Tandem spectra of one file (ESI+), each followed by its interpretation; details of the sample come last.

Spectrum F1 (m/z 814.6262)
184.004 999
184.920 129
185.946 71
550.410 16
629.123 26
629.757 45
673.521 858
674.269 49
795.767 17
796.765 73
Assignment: Ion formula probably C46H89NO8P+. This scan alone may not settle the call. Retention 3524 s.

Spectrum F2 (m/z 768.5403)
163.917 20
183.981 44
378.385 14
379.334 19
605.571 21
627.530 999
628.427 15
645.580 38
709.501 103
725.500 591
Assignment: Probably PE 36:1, C41H80NO8P, as [M+Na]+. This scan alone may not settle the call. Confidence 0.88. Retention 3519 s.

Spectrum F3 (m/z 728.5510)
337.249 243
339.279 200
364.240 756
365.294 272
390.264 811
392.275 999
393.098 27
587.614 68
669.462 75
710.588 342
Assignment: Composition C41H79NO7P+; not identified further. This scan alone may not settle the call. Retention 3522 s.

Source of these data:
Species: Mus musculus
Study design: Lipidomics of mouse lungs during normal postnatal development, comparing post-natal day 7, day 14 and adult animals. Lipid fractions from a modified Folch extraction were analysed by LC-MS/MS.
Run details: material: lung; strain: C57BL/6J; method: LC-MS/MS lipidomics, HSS T3 column, Velos Orbitrap, positive mode
Study: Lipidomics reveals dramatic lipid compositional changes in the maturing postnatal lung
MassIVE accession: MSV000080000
